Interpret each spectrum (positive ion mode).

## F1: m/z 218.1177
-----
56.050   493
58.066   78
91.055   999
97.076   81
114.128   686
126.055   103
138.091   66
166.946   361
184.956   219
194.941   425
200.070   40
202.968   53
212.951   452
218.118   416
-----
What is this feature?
Fragments with one fitting formula: 126.055 C6H8NO2+, 97.076 C5H9N2+, 91.055 C7H7+. Eluted at 1.5 min.

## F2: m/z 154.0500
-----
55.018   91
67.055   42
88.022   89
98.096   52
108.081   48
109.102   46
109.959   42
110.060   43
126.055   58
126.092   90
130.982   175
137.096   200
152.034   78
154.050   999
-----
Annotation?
Precursor loses CO to 126.055, CO2 to 110.060. Fragments with one fitting formula: 152.034 C7H6NO3+, 126.055 C6H8NO2+, 110.060 C6H8NO+, 67.055 C5H7+. Eluted at 1.6 min.

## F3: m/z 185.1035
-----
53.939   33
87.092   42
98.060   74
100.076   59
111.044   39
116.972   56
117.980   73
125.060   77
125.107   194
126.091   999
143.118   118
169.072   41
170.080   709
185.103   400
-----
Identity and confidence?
The ion is C7H13N4O2+. Possibly formed in the source. Eluted at 1.6 min.

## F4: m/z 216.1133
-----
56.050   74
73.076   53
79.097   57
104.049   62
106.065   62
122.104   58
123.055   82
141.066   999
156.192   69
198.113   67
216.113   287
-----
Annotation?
Fragments with one fitting formula: 106.065 C7H8N+. Eluted at 1.6 min.

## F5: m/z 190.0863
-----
55.018   45 = C3H3O+ (loss of C8H9NO)
76.022   102
81.034   256 = C5H5O+ (loss of C6H7NO)
97.065   71 = C6H9O+ (loss of C5H3NO)
112.039   37 = C5H6NO2+ (loss of C6H6)
120.080   35 = C8H10N+ (loss of C3H2O2)
140.034   102
162.091   65 = C10H12NO+ (loss of CO)
166.944   79
167.055   53
169.052   48
172.075   40 = C11H10NO+ (loss of H2O)
184.956   39
190.086   999 = precursor
-----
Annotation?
Ion formula probably C11H12NO2+. Eluted at 1.7 min.

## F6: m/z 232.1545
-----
58.066   36
72.081   39
114.128   999 = C7H16N+ (loss of C4H6O4)
174.128   67
214.099   41
232.155   173 = precursor
-----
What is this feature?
Ion formula probably C11H22NO4+. Eluted at 1.7 min.

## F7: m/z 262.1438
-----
83.061   85
99.056   236
104.050   76 = C7H6N+ (loss of C8H14O3)
114.128   111 = C7H16N+ (loss of C8H4O3)
120.045   132 = C7H6NO+ (loss of C8H14O2)
127.050   56
140.071   999 = C7H10NO2+ (loss of C8H10O)
149.108   109
171.080   101 = C12H11O+ (loss of C3H9NO2)
220.108   240
244.107   322
244.134   96 = C15H18NO2+ (loss of H2O)
262.144   713 = precursor
-----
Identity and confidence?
Ion formula probably C15H20NO3+. Eluted at 1.9 min.

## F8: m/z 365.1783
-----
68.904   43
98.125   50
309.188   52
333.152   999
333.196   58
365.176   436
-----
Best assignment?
Candidate ion formulas, none certain: C20H29O4S+ (score 0.25, explains 65%). Precursor loses CH4O to 333.152. Eluted at 2.1 min.

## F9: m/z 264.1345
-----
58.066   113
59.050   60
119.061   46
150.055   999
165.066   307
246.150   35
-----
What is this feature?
Candidate ion formulas, none certain: C13H18N3O3+ (score 0.81, explains 60%). The first would be C13H17N3O3 as [M+H]+. If C13H18N3O3+: fragments: 165.066 C8H9N2O2+, 150.055 C8H8NO2+, 119.061 C7H7N2+, 59.050 C3H7O+, 58.066 C3H8N+. Eluted at 2.2 min.

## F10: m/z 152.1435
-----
76.022   43
104.017   91
134.060   32
135.117   999 = C10H15+ (loss of NH3)
152.143   362 = precursor
-----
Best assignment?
Ion formula probably C10H18N+. Possibly formed in the source. Eluted at 2.2 min.

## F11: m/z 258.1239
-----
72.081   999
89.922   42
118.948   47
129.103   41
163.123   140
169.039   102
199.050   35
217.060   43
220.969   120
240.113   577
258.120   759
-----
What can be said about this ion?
Precursor loses H2O to 240.113. Fragments with one fitting formula: 163.123 C10H15N2+. Eluted at 2.2 min.

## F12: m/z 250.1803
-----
58.066   190 = C3H8N+ (loss of C12H16O2)
88.076   52 = C4H10NO+ (loss of C11H14O)
91.055   999 = C7H7+ (loss of C8H17NO2)
100.076   217 = C5H10NO+ (loss of C10H14O)
102.092   56 = C5H12NO+ (loss of C10H12O)
116.107   44 = C6H14NO+ (loss of C9H10O)
135.092   47
158.118   325 = C8H16NO2+ (loss of C7H8)
163.087   94
250.180   648 = precursor
-----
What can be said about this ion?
Likely formula C15H24NO2 ([M]+, ion C15H24NO2+). Likely class: Benzene and substituted derivatives. Eluted at 2.2 min.
Possible structures for C15H24NO2 [M]+ (probability): 0.23 C[N+](C)(CCCCCC(=O)O)Cc1ccccc1 (in silico); 0.77 none of these

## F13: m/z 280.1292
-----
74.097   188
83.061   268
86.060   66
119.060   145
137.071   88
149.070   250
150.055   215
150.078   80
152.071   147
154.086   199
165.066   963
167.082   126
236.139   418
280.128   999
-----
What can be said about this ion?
Precursor loses CO2 to 236.139. Fragments with one fitting formula: 167.082 C8H11N2O2+, 154.086 C8H12NO2+, 152.071 C8H10NO2+, 137.071 C7H9N2O+, 119.060 C7H7N2+, 86.060 C4H8NO+, 83.061 C4H7N2+, 74.097 C4H12N+. Eluted at 2.3 min.

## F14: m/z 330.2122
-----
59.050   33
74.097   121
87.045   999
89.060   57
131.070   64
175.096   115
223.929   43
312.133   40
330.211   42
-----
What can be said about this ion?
Fragments with one fitting formula: 89.060 C4H9O2+, 87.045 C4H7O2+. Eluted at 2.3 min.

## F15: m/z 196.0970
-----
55.935   99
69.034   79 = C4H5O+ (loss of C6H9NO2)
86.061   110 = C4H8NO+ (loss of C6H6O2)
111.044   99 = C6H7O2+ (loss of C4H7NO)
126.092   287 = C7H12NO+ (loss of C3H2O2)
134.097   199 = C9H12N+ (loss of CH2O3)
136.076   81 = C8H10NO+ (loss of C2H4O2)
150.091   342 = C9H12NO+ (loss of CH2O2)
154.086   270 = C8H12NO2+ (loss of C2H2O)
168.102   218 = C9H14NO2+ (loss of CO)
172.992   75
178.087   218 = C10H12NO2+ (loss of H2O)
178.123   999
196.097   934 = precursor
-----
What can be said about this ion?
Ion formula probably C10H14NO3+. Eluted at 2.3 min.

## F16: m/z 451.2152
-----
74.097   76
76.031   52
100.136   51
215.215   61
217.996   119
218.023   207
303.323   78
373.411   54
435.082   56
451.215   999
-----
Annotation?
Ion formula probably C18H36NaO11+. Another ion of the same compound would help confirm this. Eluted at 2.3 min.

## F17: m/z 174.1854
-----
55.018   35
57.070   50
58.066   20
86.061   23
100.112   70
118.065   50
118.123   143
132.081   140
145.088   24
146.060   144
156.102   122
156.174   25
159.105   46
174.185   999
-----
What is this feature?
The ion is C10H24NO+. Eluted at 2.3 min.

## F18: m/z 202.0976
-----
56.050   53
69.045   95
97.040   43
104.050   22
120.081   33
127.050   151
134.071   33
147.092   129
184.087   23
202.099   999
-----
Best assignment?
Precursor loses H2O to 184.087. Fragments with one fitting formula: 147.092 C9H11N2+, 120.081 C8H10N+, 104.050 C7H6N+, 97.040 C4H5N2O+, 69.045 C3H5N2+. Eluted at 2.4 min.

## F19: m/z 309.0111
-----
137.059   48
147.092   184
162.012   253 = C7H4N3S+ (loss of C4H5NO3S)
190.006   125
220.241   63
220.264   48
232.988   53
233.013   999 = C9H5N4O2S+ (loss of C2H4OS)
233.039   57 = C11H9N2O2S+ (loss of N2OS)
247.027   103
261.008   812
262.016   59
280.009   62
309.010   165 = precursor
-----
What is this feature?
Ion formula probably C11H9N4O3S2+. Another ion of the same compound would help confirm this. Eluted at 2.4 min.

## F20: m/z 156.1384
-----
53.940   78
55.055   42 = C4H7+ (loss of C5H11NO)
58.066   97 = C3H8N+ (loss of C6H10O)
71.086   135 = C5H11+ (loss of C4H7NO)
72.045   69 = C3H6NO+ (loss of C6H12)
94.065   67 = C6H8N+ (loss of C3H10O)
95.086   42 = C7H11+ (loss of C2H7NO)
99.081   288 = C6H11O+ (loss of C3H7N)
110.071   57
126.955   42
128.107   152 = C7H14NO+ (loss of C2H4)
138.037   44
138.091   45
156.138   999 = precursor
-----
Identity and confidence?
Likely formula C9H17NO ([M+H]+, ion C9H18NO+). Eluted at 2.6 min.

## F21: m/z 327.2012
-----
55.018   34
75.111   37
84.080   45
86.022   33
86.904   38
89.060   999 = C4H9O2+
98.984   62
133.086   302 = C6H13O3+ (loss of C8H18O5)
146.083   39
218.111   62
218.137   140
-----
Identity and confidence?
[M+H]+ of C14H30O8: heptaethylene glycol, OCCOCCOCCOCCOCCOCCOCCO. A better scan would help confirm this. Eluted at 2.6 min.
Possible structures for C14H30O8 [M+H]+ (probability): 0.92 heptaethylene glycol, OCCOCCOCCOCCOCCOCCOCCO; 0.08 none of these

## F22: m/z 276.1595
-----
56.050   84 = C3H6N+
70.066   180 = C4H8N+
71.069   82
83.061   64
94.066   96 = C6H8N+ (loss of C10H14O3)
98.097   999 = C6H12N+ (loss of C10H10O3)
104.050   42 = C7H6N+ (loss of C9H16O3)
143.085   55 = C11H11+ (loss of C5H11NO3)
171.081   111 = C12H11O+ (loss of C4H11NO2)
184.112   43 = C13H14N+ (loss of C3H8O3)
204.114   49
214.097   107
258.149   74 = C16H20NO2+ (loss of H2O)
276.160   359 = precursor
-----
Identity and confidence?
Likely formula C16H21NO3 ([M+H]+, ion C16H22NO3+). Eluted at 2.6 min.

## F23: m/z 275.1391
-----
70.066   999 = C4H8N+
101.915   53
125.072   59 = C6H9N2O+ (loss of C9H10O2)
136.077   73 = C8H10NO+ (loss of C7H9NO2)
146.060   70 = C9H8NO+ (loss of C6H11NO2)
230.092   284
232.096   57
243.119   166
257.132   260
275.141   965 = precursor
-----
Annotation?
Likely formula C15H18N2O3 ([M+H]+, ion C15H19N2O3+). Eluted at 2.7 min.
Possible structures for C15H18N2O3 [M+H]+ (probability): 0.12 COCCN1C(=O)C2CCCN2C(=O)c2ccccc21; 0.88 none of these

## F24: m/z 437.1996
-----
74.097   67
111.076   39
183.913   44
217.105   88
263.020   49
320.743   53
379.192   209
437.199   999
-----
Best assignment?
The ion is C17H34NaO11+. Another ion of the same compound would help confirm this. Eluted at 2.7 min.

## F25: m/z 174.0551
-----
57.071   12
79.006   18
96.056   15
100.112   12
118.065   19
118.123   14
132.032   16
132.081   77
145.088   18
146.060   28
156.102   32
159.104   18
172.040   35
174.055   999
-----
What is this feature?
The ion is C10H8NO2+. A better scan would help confirm this. Eluted at 2.8 min.

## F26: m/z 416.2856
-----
58.066   70
74.097   258
81.071   124 = C6H9+
84.081   116
89.060   165 = C4H9O2+
99.044   94 = C5H7O2+
102.092   48
115.040   52 = C5H7O3+
123.117   305 = C9H15+
145.049   230 = C6H9O4+
202.107   999 = C9H16NO4+
216.123   75 = C10H18NO4+
218.978   192
228.124   80 = C11H18NO4+ (loss of C7H24O5)
-----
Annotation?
Ion formula probably C18H42NO9+. A better scan would help confirm this. Eluted at 2.9 min.

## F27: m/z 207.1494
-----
105.070   84 = C8H9+ (loss of C4H10N2O)
107.073   115 = C7H9N+•
107.086   49 = C8H11+ (loss of C4H8N2O)
119.086   70 = C9H11+ (loss of C3H8N2O)
133.076   145 = C8H9N2+ (loss of C4H10O)
133.088   95
133.100   47
134.096   137 = C9H12N+ (loss of C3H7NO)
147.080   62 = C10H11O+ (loss of C2H8N2)
148.100   999 = C9H12N2+•
149.096   132 = C10H13O+ (loss of C2H6N2)
161.096   86 = C11H13O+ (loss of CH6N2)
175.124   52 = C11H15N2+ (loss of CH4O)
190.146   746 = C12H18N2+•
-----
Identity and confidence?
Tentatively CCCCc1ccc(N=CNO)c(C)c1 or a related isomer (C12H18N2O, [M+H]+). Eluted at 2.9 min.
Possible structures for C12H18N2O [M+H]+ (probability): 0.24 CCCCc1ccc(N=CNO)c(C)c1; 0.04 1-[4-(dimethylamino)phenyl]-N-propan-2-ylmethanimine oxide, CC(C)[N+]([O-])=Cc1ccc(N(C)C)cc1; 0.72 none of these

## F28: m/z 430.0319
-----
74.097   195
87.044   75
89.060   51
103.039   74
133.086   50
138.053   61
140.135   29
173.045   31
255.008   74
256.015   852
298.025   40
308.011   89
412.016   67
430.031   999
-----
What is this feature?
Fragments with one fitting formula: 133.086 C6H13O3+, 103.039 C4H7O3+, 89.060 C4H9O2+, 87.044 C4H7O2+, 74.097 C4H12N+. Eluted at 2.9 min.

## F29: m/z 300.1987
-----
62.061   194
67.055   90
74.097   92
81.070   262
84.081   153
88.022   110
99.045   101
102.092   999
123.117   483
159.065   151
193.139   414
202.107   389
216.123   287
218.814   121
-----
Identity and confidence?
Fragments with one fitting formula: 123.117 C9H15+, 102.092 C5H12NO+, 99.045 C5H7O2+, 84.081 C5H10N+, 81.070 C6H9+. Eluted at 2.9 min.

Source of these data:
Source given for the study: environmental samples
Acquired on: Q Exactive HF
Preparation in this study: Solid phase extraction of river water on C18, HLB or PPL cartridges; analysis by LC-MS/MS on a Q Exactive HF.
Extract: HLB solid phase extraction
Material: river water dissolved organic matter
Title: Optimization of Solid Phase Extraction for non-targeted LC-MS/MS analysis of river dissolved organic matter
